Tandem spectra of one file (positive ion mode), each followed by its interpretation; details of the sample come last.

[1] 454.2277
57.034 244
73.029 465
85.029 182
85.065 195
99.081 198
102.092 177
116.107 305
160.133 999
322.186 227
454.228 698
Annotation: Tentative composition C19H36NO11+. (p = 0.69). Energy setting: 27.5.
Fragment ions: 454.228: C19H36NO11+ precursor | 322.186: C14H28NO7+ | 160.133: C8H18NO2+ | 116.107: C6H14NO+ | 102.092: C5H12NO+ | 99.081: C6H11O+ | 85.065: C5H9O+ | 85.029: C4H5O2+ | 73.029: C3H5O2+ | 57.034: C3H5O+

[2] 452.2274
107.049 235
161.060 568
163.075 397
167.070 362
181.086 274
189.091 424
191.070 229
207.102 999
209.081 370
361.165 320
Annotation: C23H34NO8+; most likely C23H30O8 as [M+NH4]+. No structure assigned. (p = 0.72). Energy setting: 27.5.
Fragment ions: 361.165: C20H25O6+ (loss of C3H9NO2) | 209.081: C11H13O4+ | 207.102: C12H15O3+ | 191.070: C11H11O3+ | 189.091: C12H13O2+ | 181.086: C10H13O3+ | 167.070: C9H11O3+ | 163.075: C10H11O2+ | 161.060: C10H9O2+ | 107.049: C7H7O+

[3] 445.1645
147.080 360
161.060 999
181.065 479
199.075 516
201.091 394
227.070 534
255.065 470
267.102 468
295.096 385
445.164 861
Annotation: C27H25O6+; most likely C27H24O6 as [M+H]+. No structure assigned. (p = 0.73). Energy setting: 27.5.
Fragment ions: 445.164: C27H25O6+ precursor | 295.096: C18H15O4+ | 267.102: C17H15O3+ | 255.065: C15H11O4+ | 227.070: C14H11O3+ | 201.091: C13H13O2+ | 199.075: C13H11O2+ | 181.065: C13H9O+ | 161.060: C10H9O2+ | 147.080: C10H11O+

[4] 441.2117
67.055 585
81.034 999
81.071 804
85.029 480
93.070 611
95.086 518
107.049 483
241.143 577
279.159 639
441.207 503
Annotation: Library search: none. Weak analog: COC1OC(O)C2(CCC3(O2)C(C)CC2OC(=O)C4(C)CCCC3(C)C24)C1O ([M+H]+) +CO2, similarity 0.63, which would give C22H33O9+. Ranked ion formulas (unconfirmed): C22H33O9+ (score 0.90, explains 90%). If right, neutral C22H32O9, [M+H]+. If C22H33O9+: main product ions: 279.159 C16H23O4+, 241.143 C13H21O4+, 107.049 C7H7O+, 95.086 C7H11+, 93.070 C7H9+, 85.029 C4H5O2+, 81.071 C6H9+, 81.034 C5H5O+, 67.055 C5H7+. Losses from the precursor: C6H10O5 to 279.159. Energy setting: 27.5.

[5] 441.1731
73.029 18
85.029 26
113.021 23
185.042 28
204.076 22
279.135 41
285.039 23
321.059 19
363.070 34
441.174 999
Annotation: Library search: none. No formula scored well. Low-mass fragments fit 85.029 C4H5O2+, 73.029 C3H5O2+. Energy setting: 27.5.

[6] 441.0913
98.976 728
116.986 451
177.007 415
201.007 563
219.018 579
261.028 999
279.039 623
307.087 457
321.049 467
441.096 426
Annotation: Reads as metal adduct ion. (p = 0.61). Energy setting: 27.5.

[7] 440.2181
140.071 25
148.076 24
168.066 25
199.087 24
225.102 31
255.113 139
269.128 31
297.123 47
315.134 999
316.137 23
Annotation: Tentative composition C24H30N3O5+. (p = 0.69). Energy setting: 27.5.
Fragment ions: 315.134: C17H19N2O4+ | 297.123: C17H17N2O3+ | 255.113: C15H15N2O2+

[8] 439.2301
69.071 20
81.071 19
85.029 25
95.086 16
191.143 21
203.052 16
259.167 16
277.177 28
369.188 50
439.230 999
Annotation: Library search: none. Ranked ion formulas (unconfirmed): C21H36NaO8+ (score 0.11, explains 90%). Losses from the precursor: C6H10O5 to 277.177, C6H12O6 to 259.167. Low-mass fragments fit 95.086 C7H11+, 85.029 C4H5O2+, 81.071 C6H9+. Energy setting: 27.5.

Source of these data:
Organism listed for the study: Lespedeza thunbergii subsp. Formosa
MS platform: Q Exactive
Title: Reference metabolome of Lespedeza thunbergii subsp. Formosa, several tissues, redundant spectra removed
